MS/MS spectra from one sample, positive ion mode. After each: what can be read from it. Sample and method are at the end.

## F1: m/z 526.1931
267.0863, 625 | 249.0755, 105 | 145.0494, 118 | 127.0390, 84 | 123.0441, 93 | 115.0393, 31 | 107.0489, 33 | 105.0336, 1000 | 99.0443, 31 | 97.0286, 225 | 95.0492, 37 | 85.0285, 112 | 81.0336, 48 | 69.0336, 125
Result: [M+NH4]+ of C24H28O12; a weak lead is O=C(OCC1OC(Oc2ccc(O)cc2)C(OC2OCC(O)(CO)C2O)C(O)C1O)c1ccccc1 or something close to it. Estimated probability 0.53. Retention 4.7 min.
Candidates for C24H28O12 [M+NH4]+, with the chance of each: O=C(OCC1OC(Oc2ccc(O)cc2)C(OC2OCC(O)(CO)C2O)C(O)C1O)c1ccccc1 0.53; O=C(OCC1(O)COC(OC2C(Oc3ccc(O)cc3)OC(CO)C(O)C2O)C1O)c1ccccc1 0.03; not listed 0.44
Peak assignments: 69.0336 C4H5O+; 81.0336 C5H5O+; 85.0285 C4H5O2+; 97.0286 C5H5O2+; 105.0336 C7H5O+; 123.0441 C7H7O2+; 127.0390 C6H7O3+; 145.0494 C6H9O4+; 249.0755 C13H13O5+; 267.0863 C13H15O6+

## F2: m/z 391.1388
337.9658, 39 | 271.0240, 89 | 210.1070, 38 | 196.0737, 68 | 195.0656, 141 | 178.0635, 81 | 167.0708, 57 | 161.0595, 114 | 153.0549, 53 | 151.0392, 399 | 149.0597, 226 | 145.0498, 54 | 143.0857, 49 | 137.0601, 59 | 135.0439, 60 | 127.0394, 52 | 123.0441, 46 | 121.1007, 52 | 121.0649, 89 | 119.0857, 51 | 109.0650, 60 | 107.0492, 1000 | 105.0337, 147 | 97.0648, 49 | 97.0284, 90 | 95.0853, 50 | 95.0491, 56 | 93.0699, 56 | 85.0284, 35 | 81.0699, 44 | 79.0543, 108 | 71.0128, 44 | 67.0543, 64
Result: Likely populin, O=C(OCC1OC(Oc2ccccc2CO)C(O)C(O)C1O)c1ccccc1 or a close isomer (C20H22O8, [M+H]+). Estimated probability 0.83. Retention 4.7 min.
Candidates for C20H22O8 [M+H]+, with the chance of each: populin, O=C(OCC1OC(Oc2ccccc2CO)C(O)C(O)C1O)c1ccccc1 0.20; O=C(OCc1ccccc1OC1OC(CO)C(O)C(O)C1O)c1ccccc1 0.10; 3'-benzoylsalicin, O=C(OC1C(O)C(CO)OC(Oc2ccccc2CO)C1O)c1ccccc1 0.08; Oc1ccc(C2OCC(O)C(O)C3OC(c4ccc(O)cc4)OCC3O2)cc1 0.06; not listed 0.56
Peak assignments: 67.0543 C5H7+; 71.0128 C3H3O2+; 79.0543 C6H7+; 81.0699 C6H9+; 93.0699 C7H9+; 95.0491 C6H7O+; 95.0853 C7H11+; 97.0284 C5H5O2+; 97.0648 C6H9O+; 105.0337 C7H5O+; 107.0492 C7H7O+; 109.0650 C7H9O+; 119.0857 C9H11+; 121.0649 C8H9O+; 121.1007 C9H13+; 123.0441 C7H7O2+; 127.0394 C6H7O3+; 135.0439 C8H7O2+; 137.0601 C8H9O2+; 143.0857 C11H11+; 145.0498 C6H9O4+; 149.0597 C9H9O2+; 151.0392 C8H7O3+; 153.0549 C8H9O3+; 161.0595 C10H9O2+; 167.0708 C9H11O3+; 195.0656 C10H11O4+

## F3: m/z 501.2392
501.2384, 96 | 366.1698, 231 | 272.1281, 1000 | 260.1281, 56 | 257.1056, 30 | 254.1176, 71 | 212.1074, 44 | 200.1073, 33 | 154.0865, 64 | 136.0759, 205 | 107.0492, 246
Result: Tentative composition C30H33N2O5+. Estimated probability 0.76. Retention 4.7 min.
Peak assignments: 107.0492 C7H7O+; 136.0759 C8H10NO+; 154.0865 C8H12NO2+; 212.1074 C14H14NO+; 254.1176 C16H16NO2+; 260.1281 C15H18NO3+; 272.1281 C16H18NO3+; 366.1698 C22H24NO4+; 501.2384 C30H33N2O5+ precursor

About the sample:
Organism or sample type: Mus musculus
Acquired on: Q Exactive
Study: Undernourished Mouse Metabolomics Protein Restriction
